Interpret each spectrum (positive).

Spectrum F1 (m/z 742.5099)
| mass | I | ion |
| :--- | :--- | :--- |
| 125.0960 | 52.4 | C8H13O+ |
| 149.0960 | 20.9 | C10H13O+ |
| 167.1065 | 20.8 | C10H15O2+ |
| 207.1380 | 19.3 | C13H19O2+ |
| 265.1796 | 62.7 | C16H25O3+ |
| 331.2263 | 19.8 | C21H31O3+ |
| 349.2367 | 19.5 | C21H33O4+ |
| 461.3282 | 20.4 |  |
| 515.3367 | 22.4 |  |
| 621.4152 | 19.8 |  |
| 639.4245 | 50.4 | C39H59O7+ |
| 657.4354 | 100.0 | C39H61O8+ (CH11NO3 lost) |
| 658.4391 | 29.2 |  |
| 675.4460 | 40.1 | C39H63O9+ (CH9NO2 lost) |
Assignment: Tentatively Nigericin, COC1CC(CC2CCC(C)C(C(C)C(=O)O)O2)OC2(OC(C)(C3CCC(C)(C4OC(C5OC(O)(CO)C(C)CC5C)CC4C)O3)CC2C)C1C (C40H68O11, [M+NH4]+). (p = 0.52). Elutes at 8.0 min.
Structure candidates for C40H68O11 [M+NH4]+, most likely first: Nigericin, COC1CC(CC2CCC(C)C(C(C)C(=O)O)O2)OC2(OC(C)(C3CCC(C)(C4OC(C5OC(O)(CO)C(C)CC5C)CC4C)O3)CC2C)C1C (0.52); Abierixin, COC1CC(CC(O)CCC(C)C=C(C)C(=O)O)OC2(OC(C)(C3CCC(C)(C4OC(C5OC(O)(CO)C(C)CC5C)CC4C)O3)CC2C)C1C (0.14); something else (0.34)

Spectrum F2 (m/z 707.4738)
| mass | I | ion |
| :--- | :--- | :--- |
| 107.0855 | 31.3 | C8H11+ |
| 109.1012 | 22.2 | C8H13+ |
| 123.0803 | 19.1 | C8H11O+ |
| 125.0960 | 70.8 | C8H13O+ |
| 137.0961 | 18.6 | C9H13O+ |
| 149.0961 | 26.3 | C10H13O+ |
| 167.1066 | 45.5 | C10H15O2+ |
| 177.1272 | 14.6 | C12H17O+ |
| 247.1691 | 23.5 | C16H23O2+ |
| 265.1797 | 70.4 | C16H25O3+ |
| 327.2896 | 12.0 | C20H39O3+ |
| 565.5187 | 37.1 |  |
| 566.5225 | 31.8 |  |
| 567.4974 | 100.0 |  |
Assignment: Composition C40H67O10+; not identified further. (p = 1.00). Elutes at 8.1 min.
Structure candidates, most likely first: Nigericin, COC1CC(CC2CCC(C)C(C(C)C(=O)O)O2)OC2(OC(C)(C3CCC(C)(C4OC(C5OC(O)(CO)C(C)CC5C)CC4C)O3)CC2C)C1C as [M+H-H2O]+ (0.20); COC1CC(CC2CCC(C)C(C(C)C(=O)O)O2)OC2(OC(C)(C3CCC(C)(C4OC(C5OC(C=O)C(C)CC5C)CC4C)O3)CC2C)C1C as [M+H]+ (0.08); Abierixin, COC1CC(CC(O)CCC(C)C=C(C)C(=O)O)OC2(OC(C)(C3CCC(C)(C4OC(C5OC(O)(CO)C(C)CC5C)CC4C)O3)CC2C)C1C as [M+H-H2O]+ (0.06); something else (0.66)

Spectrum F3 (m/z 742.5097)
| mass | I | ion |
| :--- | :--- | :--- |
| 125.0959 | 51.6 | C8H13O+ |
| 149.0960 | 20.7 | C10H13O+ |
| 167.1065 | 19.1 | C10H15O2+ |
| 207.1377 | 21.2 | C13H19O2+ |
| 247.1689 | 22.6 | C16H23O2+ |
| 265.1795 | 54.2 | C16H25O3+ |
| 331.2263 | 22.2 | C21H31O3+ |
| 461.3273 | 26.2 | C28H45O5+ |
| 515.3360 | 24.2 |  |
| 621.4143 | 23.5 |  |
| 639.4250 | 46.3 | C39H59O7+ |
| 657.4354 | 100.0 | C39H61O8+ (CH11NO3 lost) |
| 658.4389 | 22.5 |  |
| 675.4461 | 38.7 | C39H63O9+ (CH9NO2 lost) |
Assignment: Tentatively Nigericin, COC1CC(CC2CCC(C)C(C(C)C(=O)O)O2)OC2(OC(C)(C3CCC(C)(C4OC(C5OC(O)(CO)C(C)CC5C)CC4C)O3)CC2C)C1C (C40H68O11, [M+NH4]+). (p = 0.53). Elutes at 8.1 min.
Structure candidates for C40H68O11 [M+NH4]+, most likely first: Nigericin, COC1CC(CC2CCC(C)C(C(C)C(=O)O)O2)OC2(OC(C)(C3CCC(C)(C4OC(C5OC(O)(CO)C(C)CC5C)CC4C)O3)CC2C)C1C (0.53); Abierixin, COC1CC(CC(O)CCC(C)C=C(C)C(=O)O)OC2(OC(C)(C3CCC(C)(C4OC(C5OC(O)(CO)C(C)CC5C)CC4C)O3)CC2C)C1C (0.14); something else (0.33)

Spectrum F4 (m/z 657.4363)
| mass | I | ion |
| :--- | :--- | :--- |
| 107.0855 | 49.1 | C8H11+ |
| 109.0649 | 21.4 | C7H9O+ |
| 109.1012 | 40.0 | C8H13+ |
| 111.0803 | 18.8 | C7H11O+ |
| 121.1011 | 20.9 | C9H13+ |
| 123.0415 | 18.9 |  |
| 123.0804 | 41.0 | C8H11O+ |
| 125.0960 | 86.2 | C8H13O+ |
| 137.0959 | 24.0 | C9H13O+ |
| 149.0961 | 100.0 | C10H13O+ |
| 153.0908 | 20.1 | C9H13O2+ |
| 167.1067 | 36.2 | C10H15O2+ |
| 247.1691 | 30.9 | C16H23O2+ |
| 265.1795 | 38.6 | C16H25O3+ |
Assignment: [M+H]+ of C39H60O8; a weak lead is C=CC=CCCC1CC(C)(O)CC2OC3CC4OC5CC(C)C(CCC=C(C)C(C)=CC=O)OC5(C)CC(O)C4OC3(C)CCC2O1 or something close to it. (p = 0.50). Elutes at 8.2 min.
Structure candidates for C39H60O8 [M+H]+, most likely first: C=CC=CCCC1OC2CCC3(C)OC4C(O)CC5(C)OC(CCC=C(C)C(C)=CC=O)C(C)CC5OC4CC3OC2CCC1(C)O (0.23); C=CC=CCCC1CC(C)(O)CC2OC3CC4OC5CC(C)C(CCC=C(C)C(C)=CC=O)OC5(C)CC(O)C4OC3(C)CCC2O1 (0.07); something else (0.70)

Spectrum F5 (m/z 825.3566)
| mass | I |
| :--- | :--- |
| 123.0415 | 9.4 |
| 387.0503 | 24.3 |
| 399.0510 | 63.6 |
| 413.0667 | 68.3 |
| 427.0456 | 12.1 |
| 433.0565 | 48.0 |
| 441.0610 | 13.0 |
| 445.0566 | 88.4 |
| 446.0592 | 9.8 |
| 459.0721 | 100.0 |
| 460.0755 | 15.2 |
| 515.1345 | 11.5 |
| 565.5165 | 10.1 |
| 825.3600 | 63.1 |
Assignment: Ion formula probably C44H59KNaO11+. Another ion of the same compound would help confirm this. Elutes at 8.2 min.

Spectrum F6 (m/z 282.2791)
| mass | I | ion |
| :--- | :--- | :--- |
| 100.0756 | 13.9 | C5H10NO+ |
| 107.0855 | 12.7 | C8H11+ |
| 109.1012 | 21.6 | C8H13+ |
| 111.0804 | 17.2 | C7H11O+ |
| 111.1168 | 26.2 | C8H15+ |
| 114.0913 | 21.8 | C6H12NO+ |
| 121.1011 | 20.8 | C9H13+ |
| 128.1069 | 14.6 | C7H14NO+ |
| 135.1167 | 35.1 | C10H15+ |
| 149.1325 | 28.3 | C11H17+ |
| 163.1481 | 18.3 |  |
| 247.2420 | 61.3 | C18H31+ (H2O + NH3 lost) |
| 265.2524 | 46.0 | C18H33O+ (NH3 lost) |
| 282.2790 | 100.0 | C18H36NO+ precursor |
Assignment: Tentatively the lipid FA 18:1 amide (C18H35NO, [M+H]+). (p = 0.52). Elutes at 8.2 min.

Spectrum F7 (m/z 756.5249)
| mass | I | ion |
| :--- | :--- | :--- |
| 107.0855 | 28.8 | C8H11+ |
| 125.0960 | 76.2 | C8H13O+ |
| 149.0960 | 29.8 | C10H13O+ |
| 167.1065 | 34.9 | C10H15O2+ |
| 207.1377 | 27.6 | C13H19O2+ |
| 247.1691 | 30.8 | C16H23O2+ |
| 265.1795 | 73.5 | C16H25O3+ |
| 331.2265 | 25.4 | C21H31O3+ |
| 635.4304 | 26.1 |  |
| 639.4245 | 24.7 | C39H59O7+ |
| 653.4409 | 50.5 | C40H61O7+ |
| 657.4354 | 54.0 | C39H61O8+ (C2H13NO3 lost) |
| 671.4514 | 100.0 | C40H63O8+ (CH11NO3 lost) |
| 689.4617 | 37.0 | C40H65O9+ (CH9NO2 lost) |
Assignment: [M+NH4]+ of C41H70O11; a weak lead is COCC1(O)OC(C2CC(C)C(C3(C)CCC(C4(C)CC(C)C5(OC(CC6CCC(C)C(C(C)C(=O)O)O6)CC(OC)C5C)O4)O3)O2)C(C)CC1C or something close to it. (p = 0.52). Elutes at 8.3 min.

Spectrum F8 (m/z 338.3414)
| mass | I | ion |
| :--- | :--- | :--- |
| 109.1011 | 48.7 | C8H13+ |
| 111.0803 | 26.8 | C7H11O+ |
| 111.1168 | 37.0 | C8H15+ |
| 121.1010 | 45.0 | C9H13+ |
| 123.0415 | 29.4 |  |
| 123.1168 | 35.5 | C9H15+ |
| 135.1168 | 34.5 | C10H15+ |
| 149.1325 | 48.0 | C11H17+ |
| 163.1481 | 27.2 | C12H19+ |
| 209.0783 | 100.0 |  |
| 223.0940 | 28.5 |  |
| 303.3044 | 58.3 | C22H39+ (H2O + NH3 lost) |
| 321.3148 | 50.7 | C22H41O+ (NH3 lost) |
| 338.3414 | 100.0 | C22H44NO+ precursor |
Assignment: Tentatively the lipid FA 22:1 amide (C22H43NO, [M+H]+). (p = 0.58). Elutes at 8.3 min.

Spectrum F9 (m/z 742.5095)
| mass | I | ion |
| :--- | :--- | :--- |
| 107.0855 | 18.9 | C8H11+ |
| 125.0960 | 44.2 | C8H13O+ |
| 185.1171 | 20.2 | C10H17O3+ |
| 247.1691 | 20.5 | C16H23O2+ |
| 265.1797 | 39.7 | C16H25O3+ |
| 331.2262 | 21.0 | C21H31O3+ |
| 461.3268 | 22.6 | C28H45O5+ |
| 515.3361 | 21.2 |  |
| 621.4149 | 22.5 |  |
| 639.4250 | 46.1 | C39H59O7+ |
| 657.4357 | 100.0 | C39H61O8+ (CH11NO3 lost) |
| 658.4388 | 22.8 |  |
| 660.2903 | 21.4 |  |
| 675.4457 | 35.7 | C39H63O9+ (CH9NO2 lost) |
Assignment: Tentatively Nigericin, COC1CC(CC2CCC(C)C(C(C)C(=O)O)O2)OC2(OC(C)(C3CCC(C)(C4OC(C5OC(O)(CO)C(C)CC5C)CC4C)O3)CC2C)C1C (C40H68O11, [M+NH4]+). (p = 0.52). Elutes at 8.3 min.
Structure candidates for C40H68O11 [M+NH4]+, most likely first: Nigericin, COC1CC(CC2CCC(C)C(C(C)C(=O)O)O2)OC2(OC(C)(C3CCC(C)(C4OC(C5OC(O)(CO)C(C)CC5C)CC4C)O3)CC2C)C1C (0.52); Abierixin, COC1CC(CC(O)CCC(C)C=C(C)C(=O)O)OC2(OC(C)(C3CCC(C)(C4OC(C5OC(O)(CO)C(C)CC5C)CC4C)O3)CC2C)C1C (0.14); something else (0.34)

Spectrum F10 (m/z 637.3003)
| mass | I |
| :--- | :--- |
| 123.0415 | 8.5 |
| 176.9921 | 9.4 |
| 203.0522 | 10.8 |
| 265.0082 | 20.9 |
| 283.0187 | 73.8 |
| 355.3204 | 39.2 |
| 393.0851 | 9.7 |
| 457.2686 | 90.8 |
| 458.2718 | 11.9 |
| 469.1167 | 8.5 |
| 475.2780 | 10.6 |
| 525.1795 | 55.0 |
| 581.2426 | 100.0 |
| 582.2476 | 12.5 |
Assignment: No confident formula. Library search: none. Elutes at 8.3 min.

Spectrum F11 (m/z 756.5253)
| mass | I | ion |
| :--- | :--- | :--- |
| 107.0854 | 21.6 | C8H11+ |
| 125.0960 | 49.8 | C8H13O+ |
| 221.1533 | 25.7 | C14H21O2+ |
| 261.1845 | 18.3 | C17H25O2+ |
| 279.1953 | 40.2 | C17H27O3+ |
| 363.2532 | 22.0 | C22H35O4+ |
| 493.3309 | 20.8 |  |
| 511.3416 | 21.3 |  |
| 529.3524 | 27.3 |  |
| 635.4306 | 26.6 |  |
| 653.4406 | 50.5 | C40H61O7+ |
| 671.4514 | 100.0 | C40H63O8+ (CH11NO3 lost) |
| 672.4549 | 20.9 |  |
| 689.4621 | 46.5 | C40H65O9+ (CH9NO2 lost) |
Assignment: [M+NH4]+ of C41H70O11; a weak lead is COC1CC(CCC2CCC(C)C(C(C)C(=O)O)O2)OC2(OC(C)(C3CCC(C)(C4OC(C5OC(O)(CO)C(C)CC5C)CC4C)O3)CC2C)C1C or something close to it. (p = 0.51). Elutes at 8.3 min.

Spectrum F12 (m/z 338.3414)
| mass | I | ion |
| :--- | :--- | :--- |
| 109.1012 | 34.2 | C8H13+ |
| 111.0804 | 19.8 | C7H11O+ |
| 111.1167 | 34.2 | C8H15+ |
| 114.0913 | 25.5 | C6H12NO+ |
| 121.1011 | 21.5 | C9H13+ |
| 123.1168 | 26.6 | C9H15+ |
| 125.0961 | 16.6 | C8H13O+ |
| 135.1168 | 37.2 | C10H15+ |
| 149.1324 | 28.9 | C11H17+ |
| 163.1480 | 25.4 | C12H19+ |
| 209.0782 | 41.5 |  |
| 303.3044 | 58.0 | C22H39+ (H2O + NH3 lost) |
| 321.3151 | 53.5 | C22H41O+ (NH3 lost) |
| 338.3413 | 100.0 | C22H44NO+ precursor |
Assignment: Tentatively the lipid FA 22:1 amide (C22H43NO, [M+H]+). (p = 0.58). Elutes at 8.3 min.

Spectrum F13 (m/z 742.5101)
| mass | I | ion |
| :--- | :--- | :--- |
| 125.0960 | 31.5 | C8H13O+ |
| 149.0961 | 17.3 | C10H13O+ |
| 167.1066 | 16.0 | C10H15O2+ |
| 185.1171 | 38.5 | C10H17O3+ |
| 207.1379 | 15.9 | C13H19O2+ |
| 265.1797 | 32.6 | C16H25O3+ |
| 331.2268 | 16.0 | C21H31O3+ |
| 447.3100 | 17.6 | C27H43O5+ |
| 461.3272 | 20.1 | C28H45O5+ |
| 621.4147 | 23.6 |  |
| 639.4251 | 47.8 | C39H59O7+ |
| 657.4357 | 100.0 | C39H61O8+ (CH11NO3 lost) |
| 658.4401 | 19.9 |  |
| 675.4466 | 26.0 | C39H63O9+ (CH9NO2 lost) |
Assignment: Tentatively Nigericin, COC1CC(CC2CCC(C)C(C(C)C(=O)O)O2)OC2(OC(C)(C3CCC(C)(C4OC(C5OC(O)(CO)C(C)CC5C)CC4C)O3)CC2C)C1C (C40H68O11, [M+NH4]+). (p = 0.52). Elutes at 8.4 min.
Structure candidates for C40H68O11 [M+NH4]+, most likely first: Nigericin, COC1CC(CC2CCC(C)C(C(C)C(=O)O)O2)OC2(OC(C)(C3CCC(C)(C4OC(C5OC(O)(CO)C(C)CC5C)CC4C)O3)CC2C)C1C (0.52); Abierixin, COC1CC(CC(O)CCC(C)C=C(C)C(=O)O)OC2(OC(C)(C3CCC(C)(C4OC(C5OC(O)(CO)C(C)CC5C)CC4C)O3)CC2C)C1C (0.14); something else (0.34)

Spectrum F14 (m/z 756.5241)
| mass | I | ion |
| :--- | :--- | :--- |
| 107.0854 | 24.9 | C8H11+ |
| 109.1011 | 17.0 | C8H13+ |
| 125.0960 | 25.0 | C8H13O+ |
| 149.0961 | 15.2 | C10H13O+ |
| 153.0909 | 20.1 | C9H13O2+ |
| 167.1066 | 38.1 | C10H15O2+ |
| 185.1171 | 100.0 | C10H17O3+ |
| 265.1796 | 59.4 | C16H25O3+ |
| 407.2793 | 14.4 | C24H39O5+ |
| 461.3259 | 37.4 | C28H45O5+ |
| 653.4407 | 28.5 | C40H61O7+ |
| 671.4513 | 71.2 | C40H63O8+ (CH11NO3 lost) |
| 672.4561 | 18.8 |  |
| 689.4630 | 16.3 | C40H65O9+ (CH9NO2 lost) |
Assignment: [M+NH4]+ of C41H70O11; a weak lead is COCC1(O)OC(C2CC(C)C(C3(C)CCC(C4(C)CC(C)C5(OC(CC6CCC(C)C(C(C)C(=O)O)O6)CC(OC)C5C)O4)O3)O2)C(C)CC1C or something close to it. (p = 0.51). Elutes at 8.4 min.
Structure candidates for C41H70O11 [M+NH4]+, most likely first: COC(=O)C(C)C1OC(CC2CC(OC)C(C)C3(O2)OC(C)(C2CCC(C)(C4OC(C5OC(O)(CO)C(C)CC5C)CC4C)O2)CC3C)CCC1C (in silico) (0.06); COC1CC(CC2CCC(C)C(C(C)C(=O)O)O2)OC2(OC(C)(C3CCC(C)(C4OC(C5OC(CO)(OC)C(C)CC5C)CC4C)O3)CC2C)C1C (0.05); COCC1(O)OC(C2CC(C)C(C3(C)CCC(C4(C)CC(C)C5(OC(CC6CCC(C)C(C(C)C(=O)O)O6)CC(OC)C5C)O4)O3)O2)C(C)CC1C (0.04); something else (0.85)

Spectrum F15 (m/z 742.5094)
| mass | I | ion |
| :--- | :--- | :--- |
| 107.0854 | 19.0 | C8H11+ |
| 125.0959 | 20.9 | C8H13O+ |
| 185.1170 | 100.0 | C10H17O3+ |
| 237.1482 | 20.4 | C14H21O3+ |
| 251.1638 | 31.6 | C15H23O3+ |
| 317.2107 | 24.3 | C20H29O3+ |
| 335.2212 | 21.7 | C20H31O4+ |
| 415.2838 | 27.4 |  |
| 429.2994 | 27.1 |  |
| 447.3100 | 44.7 | C27H43O5+ |
| 639.4249 | 58.4 | C39H59O7+ |
| 657.4354 | 95.1 | C39H61O8+ (CH11NO3 lost) |
| 658.4387 | 21.5 |  |
| 675.4459 | 24.2 | C39H63O9+ (CH9NO2 lost) |
Assignment: Likely Nigericin, COC1CC(CC2CCC(C)C(C(C)C(=O)O)O2)OC2(OC(C)(C3CCC(C)(C4OC(C5OC(O)(CO)C(C)CC5C)CC4C)O3)CC2C)C1C or a close isomer (C40H68O11, [M+NH4]+). (p = 0.87). Elutes at 8.5 min.
Structure candidates for C40H68O11 [M+NH4]+, most likely first: Nigericin, COC1CC(CC2CCC(C)C(C(C)C(=O)O)O2)OC2(OC(C)(C3CCC(C)(C4OC(C5OC(O)(CO)C(C)CC5C)CC4C)O3)CC2C)C1C (0.25); Abierixin, COC1CC(CC(O)CCC(C)C=C(C)C(=O)O)OC2(OC(C)(C3CCC(C)(C4OC(C5OC(O)(CO)C(C)CC5C)CC4C)O3)CC2C)C1C (0.10); COC(=O)C(C)C1OC(CC2CC(O)C(C)C3(O2)OC(C)(C2CCC(C)(C4OC(C5OC(O)(CO)C(C)CC5C)CC4C)O2)CC3C)CCC1C (in silico) (0.04); something else (0.61)

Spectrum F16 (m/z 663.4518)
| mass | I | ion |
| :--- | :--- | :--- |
| 163.0750 | 10.6 |  |
| 185.1646 | 4.3 |  |
| 217.1544 | 7.4 |  |
| 419.3635 | 7.0 | C24H52O3P+ |
| 439.2031 | 15.5 | C26H32O4P+ |
| 447.3572 | 5.8 |  |
| 495.2654 | 100.0 | C30H40O4P+ |
| 496.2685 | 20.2 |  |
| 521.4556 | 11.0 |  |
| 522.4592 | 7.4 |  |
| 551.3279 | 61.4 | C34H48O4P+ |
| 552.3314 | 12.7 |  |
| 607.3904 | 16.3 | C38H56O4P+ (C4H8 lost) |
| 608.3928 | 4.0 |  |
Assignment: [M+H]+ of C42H63O4P, probably Tris(2,4-di-tert-butylphenyl)phosphate, CC(C)(C)c1ccc(OP(=O)(Oc2ccc(C(C)(C)C)cc2C(C)(C)C)Oc2ccc(C(C)(C)C)cc2C(C)(C)C)c(C(C)(C)C)c1. Likely class: Organic phosphoric acids and derivatives. (p = 0.80). Elutes at 8.5 min.
Structure candidates for C42H63O4P [M+H]+, most likely first: Tris(2,4-di-tert-butylphenyl)phosphate, CC(C)(C)c1ccc(OP(=O)(Oc2ccc(C(C)(C)C)cc2C(C)(C)C)Oc2ccc(C(C)(C)C)cc2C(C)(C)C)c(C(C)(C)C)c1 (0.80); something else (0.20)

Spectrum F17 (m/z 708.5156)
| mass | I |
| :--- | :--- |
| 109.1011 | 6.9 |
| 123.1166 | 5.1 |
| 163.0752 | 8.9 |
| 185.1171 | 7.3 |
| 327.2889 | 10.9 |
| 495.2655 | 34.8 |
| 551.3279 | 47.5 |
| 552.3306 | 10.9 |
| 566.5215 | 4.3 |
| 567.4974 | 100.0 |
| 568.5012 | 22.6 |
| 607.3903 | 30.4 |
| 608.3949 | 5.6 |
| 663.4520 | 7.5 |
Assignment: Ion formula probably C37H75NO9P+. A better scan would help confirm this. Elutes at 8.5 min.

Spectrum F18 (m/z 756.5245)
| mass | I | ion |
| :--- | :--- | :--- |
| 107.0854 | 22.7 | C8H11+ |
| 125.0959 | 43.4 | C8H13O+ |
| 149.0960 | 16.7 | C10H13O+ |
| 167.1065 | 24.9 | C10H15O2+ |
| 185.1170 | 100.0 | C10H17O3+ |
| 237.1482 | 17.4 | C14H21O3+ |
| 265.1795 | 50.0 | C16H25O3+ |
| 331.2263 | 17.1 | C21H31O3+ |
| 407.2782 | 15.6 | C24H39O5+ |
| 461.3257 | 40.6 | C28H45O5+ |
| 653.4406 | 38.6 | C40H61O7+ |
| 671.4512 | 79.2 | C40H63O8+ (CH11NO3 lost) |
| 672.4546 | 20.2 |  |
| 689.4618 | 16.9 | C40H65O9+ (CH9NO2 lost) |
Assignment: [M+NH4]+ of C41H70O11; a weak lead is COCC1(O)OC(C2CC(C)C(C3(C)CCC(C4(C)CC(C)C5(OC(CC6CCC(C)C(C(C)C(=O)O)O6)CC(OC)C5C)O4)O3)O2)C(C)CC1C or something close to it. (p = 0.52). Elutes at 8.5 min.
Structure candidates for C41H70O11 [M+NH4]+, most likely first: COC(=O)C(C)C1OC(CC2CC(OC)C(C)C3(O2)OC(C)(C2CCC(C)(C4OC(C5OC(O)(CO)C(C)CC5C)CC4C)O2)CC3C)CCC1C (in silico) (0.06); COC1CC(CC2CCC(C)C(C(C)C(=O)O)O2)OC2(OC(C)(C3CCC(C)(C4OC(C5OC(CO)(OC)C(C)CC5C)CC4C)O3)CC2C)C1C (0.05); COCC1(O)OC(C2CC(C)C(C3(C)CCC(C4(C)CC(C)C5(OC(CC6CCC(C)C(C(C)C(=O)O)O6)CC(OC)C5C)O4)O3)O2)C(C)CC1C (0.04); something else (0.85)

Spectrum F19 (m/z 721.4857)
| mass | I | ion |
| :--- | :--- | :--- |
| 107.0854 | 33.3 | C8H11+ |
| 123.0804 | 9.8 | C8H11O+ |
| 125.0960 | 28.1 | C8H13O+ |
| 135.0802 | 7.8 | C9H11O+ |
| 139.1115 | 8.3 | C9H15O+ |
| 149.0960 | 15.4 | C10H13O+ |
| 153.0909 | 27.4 | C9H13O2+ |
| 167.1066 | 85.2 | C10H15O2+ |
| 185.1171 | 100.0 | C10H17O3+ |
| 237.1480 | 9.9 | C14H21O3+ |
| 247.1694 | 9.3 | C16H23O2+ |
| 265.1796 | 64.6 | C16H25O3+ |
| 551.3283 | 7.0 |  |
| 671.4501 | 11.6 | C40H63O8+ (CH6O2 lost) |
Assignment: Ion C41H69O10+, likely [M+H]+ of C41H68O10; structure open. (p = 0.80). Elutes at 8.6 min.
Structure candidates for C41H68O10 [M+H]+, most likely first: COC(=O)C(C)C1OC(CC2CC(OC)C(C)C3(O2)OC(C)(C2CCC(C)(C4OC(C5OC(C=O)C(C)CC5C)CC4C)O2)CC3C)CCC1C (in silico) (0.10); something else (0.90)

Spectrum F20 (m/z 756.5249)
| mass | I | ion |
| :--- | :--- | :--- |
| 107.0854 | 20.0 | C8H11+ |
| 125.0960 | 33.1 | C8H13O+ |
| 149.0960 | 14.3 | C10H13O+ |
| 167.1065 | 23.6 | C10H15O2+ |
| 185.1171 | 100.0 | C10H17O3+ |
| 207.1378 | 14.3 | C13H19O2+ |
| 237.1483 | 14.5 | C14H21O3+ |
| 265.1797 | 47.6 | C16H25O3+ |
| 407.2786 | 16.1 | C24H39O5+ |
| 461.3259 | 42.8 | C28H45O5+ |
| 653.4409 | 35.6 | C40H61O7+ |
| 671.4515 | 85.4 | C40H63O8+ (CH11NO3 lost) |
| 672.4550 | 20.5 |  |
| 689.4622 | 20.7 | C40H65O9+ (CH9NO2 lost) |
Assignment: [M+NH4]+ of C41H70O11; a weak lead is COCC1(O)OC(C2CC(C)C(C3(C)CCC(C4(C)CC(C)C5(OC(CC6CCC(C)C(C(C)C(=O)O)O6)CC(OC)C5C)O4)O3)O2)C(C)CC1C or something close to it. (p = 0.52). Elutes at 8.6 min.
Structure candidates for C41H70O11 [M+NH4]+, most likely first: COC(=O)C(C)C1OC(CC2CC(OC)C(C)C3(O2)OC(C)(C2CCC(C)(C4OC(C5OC(O)(CO)C(C)CC5C)CC4C)O2)CC3C)CCC1C (in silico) (0.06); COC1CC(CC2CCC(C)C(C(C)C(=O)O)O2)OC2(OC(C)(C3CCC(C)(C4OC(C5OC(CO)(OC)C(C)CC5C)CC4C)O3)CC2C)C1C (0.05); COCC1(O)OC(C2CC(C)C(C3(C)CCC(C4(C)CC(C)C5(OC(CC6CCC(C)C(C(C)C(=O)O)O6)CC(OC)C5C)O4)O3)O2)C(C)CC1C (0.04); something else (0.85)

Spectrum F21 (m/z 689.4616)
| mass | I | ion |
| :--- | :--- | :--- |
| 107.0855 | 35.6 | C8H11+ |
| 123.0805 | 13.5 | C8H11O+ |
| 125.0961 | 46.3 | C8H13O+ |
| 135.0804 | 10.3 | C9H11O+ |
| 139.1117 | 7.6 | C9H15O+ |
| 149.0961 | 20.1 | C10H13O+ |
| 153.0910 | 31.6 | C9H13O2+ |
| 167.1065 | 56.2 | C10H15O2+ |
| 185.1171 | 100.0 | C10H17O3+ |
| 237.1484 | 9.2 | C14H21O3+ |
| 247.1694 | 9.9 | C16H23O2+ |
| 265.1796 | 39.1 | C16H25O3+ |
| 653.4389 | 9.1 | C40H61O7+ (2 H2O lost) |
| 689.4568 | 14.0 | C40H65O9+ precursor |
Assignment: Ion C40H65O9+, likely [M+H]+ of C40H64O9; structure open. (p = 0.74). Elutes at 8.6 min.

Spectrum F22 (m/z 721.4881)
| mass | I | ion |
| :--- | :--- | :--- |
| 107.0855 | 36.6 | C8H11+ |
| 109.1012 | 7.1 | C8H13+ |
| 123.0805 | 10.8 | C8H11O+ |
| 125.0961 | 33.9 | C8H13O+ |
| 135.0802 | 9.3 | C9H11O+ |
| 149.0961 | 16.0 | C10H13O+ |
| 153.0909 | 31.8 | C9H13O2+ |
| 167.1066 | 89.9 | C10H15O2+ |
| 185.1171 | 100.0 | C10H17O3+ |
| 237.1484 | 10.0 | C14H21O3+ |
| 247.1693 | 8.8 | C16H23O2+ |
| 265.1797 | 75.7 | C16H25O3+ |
| 579.5338 | 7.4 |  |
| 671.4520 | 9.9 | C40H63O8+ (CH6O2 lost) |
Assignment: Ion C41H69O10+, likely [M+H]+ of C41H68O10; structure open. (p = 0.80). Elutes at 8.6 min.
Structure candidates for C41H68O10 [M+H]+, most likely first: COC(=O)C(C)C1OC(CC2CC(OC)C(C)C3(O2)OC(C)(C2CCC(C)(C4OC(C5OC(C=O)C(C)CC5C)CC4C)O2)CC3C)CCC1C (in silico) (0.10); something else (0.90)

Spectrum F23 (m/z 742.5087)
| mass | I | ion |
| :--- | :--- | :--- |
| 125.0960 | 33.2 | C8H13O+ |
| 149.0960 | 17.7 | C10H13O+ |
| 167.1066 | 16.2 | C10H15O2+ |
| 171.1014 | 45.8 | C9H15O3+ |
| 207.1379 | 17.0 | C13H19O2+ |
| 223.1328 | 25.8 | C13H19O3+ |
| 265.1797 | 46.5 | C16H25O3+ |
| 331.2265 | 19.6 | C21H31O3+ |
| 461.3259 | 37.2 | C28H45O5+ |
| 621.4144 | 19.7 |  |
| 639.4253 | 46.5 | C39H59O7+ |
| 657.4355 | 100.0 | C39H61O8+ (CH11NO3 lost) |
| 658.4392 | 22.4 |  |
| 675.4453 | 24.1 | C39H63O9+ (CH9NO2 lost) |
Assignment: Tentatively Nigericin, COC1CC(CC2CCC(C)C(C(C)C(=O)O)O2)OC2(OC(C)(C3CCC(C)(C4OC(C5OC(O)(CO)C(C)CC5C)CC4C)O3)CC2C)C1C (C40H68O11, [M+NH4]+). (p = 0.53). Elutes at 8.6 min.
Structure candidates for C40H68O11 [M+NH4]+, most likely first: Nigericin, COC1CC(CC2CCC(C)C(C(C)C(=O)O)O2)OC2(OC(C)(C3CCC(C)(C4OC(C5OC(O)(CO)C(C)CC5C)CC4C)O3)CC2C)C1C (0.53); Abierixin, COC1CC(CC(O)CCC(C)C=C(C)C(=O)O)OC2(OC(C)(C3CCC(C)(C4OC(C5OC(O)(CO)C(C)CC5C)CC4C)O3)CC2C)C1C (0.14); something else (0.33)

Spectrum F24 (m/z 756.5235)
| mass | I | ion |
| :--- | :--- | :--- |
| 107.0855 | 21.6 | C8H11+ |
| 125.0960 | 34.8 | C8H13O+ |
| 167.1065 | 23.6 | C10H15O2+ |
| 185.1171 | 100.0 | C10H17O3+ |
| 207.1378 | 18.2 | C13H19O2+ |
| 265.1797 | 45.5 | C16H25O3+ |
| 331.2266 | 15.2 | C21H31O3+ |
| 461.3258 | 46.5 | C28H45O5+ |
| 529.3517 | 15.4 |  |
| 635.4303 | 16.2 |  |
| 653.4406 | 36.4 | C40H61O7+ |
| 671.4513 | 91.8 | C40H63O8+ (CH11NO3 lost) |
| 672.4546 | 27.7 |  |
| 689.4621 | 27.1 | C40H65O9+ (CH9NO2 lost) |
Assignment: [M+NH4]+ of C41H70O11; a weak lead is COCC1(O)OC(C2CC(C)C(C3(C)CCC(C4(C)CC(C)C5(OC(CC6CCC(C)C(C(C)C(=O)O)O6)CC(OC)C5C)O4)O3)O2)C(C)CC1C or something close to it. (p = 0.52). Elutes at 8.7 min.
Structure candidates for C41H70O11 [M+NH4]+, most likely first: COC(=O)C(C)C1OC(CC2CC(OC)C(C)C3(O2)OC(C)(C2CCC(C)(C4OC(C5OC(O)(CO)C(C)CC5C)CC4C)O2)CC3C)CCC1C (in silico) (0.06); COC1CC(CC2CCC(C)C(C(C)C(=O)O)O2)OC2(OC(C)(C3CCC(C)(C4OC(C5OC(CO)(OC)C(C)CC5C)CC4C)O3)CC2C)C1C (0.05); COCC1(O)OC(C2CC(C)C(C3(C)CCC(C4(C)CC(C)C5(OC(CC6CCC(C)C(C(C)C(=O)O)O6)CC(OC)C5C)O4)O3)O2)C(C)CC1C (0.04); something else (0.85)

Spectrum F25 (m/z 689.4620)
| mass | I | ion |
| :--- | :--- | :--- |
| 107.0854 | 43.1 | C8H11+ |
| 123.0803 | 12.2 | C8H11O+ |
| 125.0960 | 46.6 | C8H13O+ |
| 135.0802 | 9.7 | C9H11O+ |
| 139.1117 | 7.3 | C9H15O+ |
| 149.0960 | 21.2 | C10H13O+ |
| 153.0908 | 37.6 | C9H13O2+ |
| 167.1066 | 58.6 | C10H15O2+ |
| 185.1171 | 100.0 | C10H17O3+ |
| 237.1485 | 10.5 | C14H21O3+ |
| 247.1692 | 12.0 | C16H23O2+ |
| 265.1796 | 41.4 | C16H25O3+ |
| 653.4410 | 7.9 | C40H61O7+ (2 H2O lost) |
| 671.4500 | 8.7 | C40H63O8+ (H2O lost) |
Assignment: Ion C40H65O9+, likely [M+H]+ of C40H64O9; structure open. (p = 0.74). Elutes at 8.7 min.

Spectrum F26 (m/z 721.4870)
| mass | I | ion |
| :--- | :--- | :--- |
| 107.0854 | 31.9 | C8H11+ |
| 123.0803 | 8.0 | C8H11O+ |
| 125.0960 | 29.5 | C8H13O+ |
| 135.0803 | 8.7 | C9H11O+ |
| 139.1117 | 6.5 | C9H15O+ |
| 149.0960 | 15.3 | C10H13O+ |
| 153.0909 | 25.4 | C9H13O2+ |
| 167.1066 | 85.6 | C10H15O2+ |
| 185.1171 | 100.0 | C10H17O3+ |
| 237.1482 | 11.6 | C14H21O3+ |
| 247.1690 | 7.3 | C16H23O2+ |
| 265.1796 | 67.3 | C16H25O3+ |
| 407.2787 | 8.0 | C24H39O5+ |
| 671.4512 | 9.7 | C40H63O8+ (CH6O2 lost) |
Assignment: Ion C41H69O10+, likely [M+H]+ of C41H68O10; structure open. (p = 0.80). Elutes at 8.7 min.
Structure candidates for C41H68O10 [M+H]+, most likely first: COC(=O)C(C)C1OC(CC2CC(OC)C(C)C3(O2)OC(C)(C2CCC(C)(C4OC(C5OC(C=O)C(C)CC5C)CC4C)O2)CC3C)CCC1C (in silico) (0.10); something else (0.90)

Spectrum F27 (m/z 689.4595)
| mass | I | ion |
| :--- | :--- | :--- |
| 107.0854 | 39.5 | C8H11+ |
| 123.0804 | 12.2 | C8H11O+ |
| 125.0960 | 49.1 | C8H13O+ |
| 135.0802 | 8.4 | C9H11O+ |
| 149.0961 | 26.9 | C10H13O+ |
| 153.0910 | 35.9 | C9H13O2+ |
| 167.1066 | 59.3 | C10H15O2+ |
| 185.1171 | 100.0 | C10H17O3+ |
| 186.1204 | 7.2 |  |
| 237.1482 | 9.5 | C14H21O3+ |
| 247.1691 | 15.2 | C16H23O2+ |
| 265.1797 | 39.8 | C16H25O3+ |
| 653.4412 | 7.1 | C40H61O7+ (2 H2O lost) |
| 671.4509 | 8.1 | C40H63O8+ (H2O lost) |
Assignment: Ion C40H65O9+, likely [M+H]+ of C40H64O9; structure open. (p = 0.74). Elutes at 8.8 min.

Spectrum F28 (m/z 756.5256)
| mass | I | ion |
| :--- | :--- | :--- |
| 107.0854 | 22.4 | C8H11+ |
| 125.0959 | 35.1 | C8H13O+ |
| 167.1065 | 22.9 | C10H15O2+ |
| 185.1170 | 100.0 | C10H17O3+ |
| 207.1377 | 17.4 | C13H19O2+ |
| 237.1482 | 15.7 | C14H21O3+ |
| 265.1795 | 43.6 | C16H25O3+ |
| 331.2263 | 17.7 | C21H31O3+ |
| 429.2994 | 15.9 |  |
| 461.3257 | 49.0 | C28H45O5+ |
| 653.4406 | 39.8 | C40H61O7+ |
| 671.4511 | 85.2 | C40H63O8+ (CH11NO3 lost) |
| 672.4543 | 24.1 |  |
| 689.4616 | 25.4 | C40H65O9+ (CH9NO2 lost) |
Assignment: [M+NH4]+ of C41H70O11; a weak lead is COCC1(O)OC(C2CC(C)C(C3(C)CCC(C4(C)CC(C)C5(OC(CC6CCC(C)C(C(C)C(=O)O)O6)CC(OC)C5C)O4)O3)O2)C(C)CC1C or something close to it. (p = 0.52). Elutes at 8.8 min.
Structure candidates for C41H70O11 [M+NH4]+, most likely first: COC(=O)C(C)C1OC(CC2CC(OC)C(C)C3(O2)OC(C)(C2CCC(C)(C4OC(C5OC(O)(CO)C(C)CC5C)CC4C)O2)CC3C)CCC1C (in silico) (0.06); COC1CC(CC2CCC(C)C(C(C)C(=O)O)O2)OC2(OC(C)(C3CCC(C)(C4OC(C5OC(CO)(OC)C(C)CC5C)CC4C)O3)CC2C)C1C (0.05); COCC1(O)OC(C2CC(C)C(C3(C)CCC(C4(C)CC(C)C5(OC(CC6CCC(C)C(C(C)C(=O)O)O6)CC(OC)C5C)O4)O3)O2)C(C)CC1C (0.04); something else (0.85)

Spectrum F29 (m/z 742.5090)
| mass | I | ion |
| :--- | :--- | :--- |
| 125.0960 | 24.1 | C8H13O+ |
| 149.0960 | 14.2 | C10H13O+ |
| 207.1378 | 12.6 | C13H19O2+ |
| 265.1797 | 28.9 | C16H25O3+ |
| 321.2058 | 12.8 | C19H29O4+ |
| 331.2264 | 18.3 | C21H31O3+ |
| 443.3152 | 16.1 |  |
| 449.2895 | 22.6 | C26H41O6+ |
| 461.3257 | 45.1 | C28H45O5+ |
| 621.4148 | 22.2 |  |
| 639.4252 | 46.9 | C39H59O7+ |
| 657.4356 | 100.0 | C39H61O8+ (CH11NO3 lost) |
| 658.4393 | 25.0 |  |
| 675.4464 | 26.6 | C39H63O9+ (CH9NO2 lost) |
Assignment: Tentatively Nigericin, COC1CC(CC2CCC(C)C(C(C)C(=O)O)O2)OC2(OC(C)(C3CCC(C)(C4OC(C5OC(O)(CO)C(C)CC5C)CC4C)O3)CC2C)C1C (C40H68O11, [M+NH4]+). (p = 0.54). Elutes at 8.8 min.
Structure candidates for C40H68O11 [M+NH4]+, most likely first: Nigericin, COC1CC(CC2CCC(C)C(C(C)C(=O)O)O2)OC2(OC(C)(C3CCC(C)(C4OC(C5OC(O)(CO)C(C)CC5C)CC4C)O3)CC2C)C1C (0.54); Abierixin, COC1CC(CC(O)CCC(C)C=C(C)C(=O)O)OC2(OC(C)(C3CCC(C)(C4OC(C5OC(O)(CO)C(C)CC5C)CC4C)O3)CC2C)C1C (0.14); something else (0.32)

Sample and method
Mass spectrometer: Q Exactive
Preparation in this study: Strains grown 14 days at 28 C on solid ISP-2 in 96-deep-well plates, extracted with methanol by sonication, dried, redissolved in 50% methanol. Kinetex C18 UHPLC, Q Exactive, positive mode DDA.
Run type: pooled QC
Method: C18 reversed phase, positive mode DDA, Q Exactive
Title: 100 actinobacteria strains in ISP-2 media
Tags: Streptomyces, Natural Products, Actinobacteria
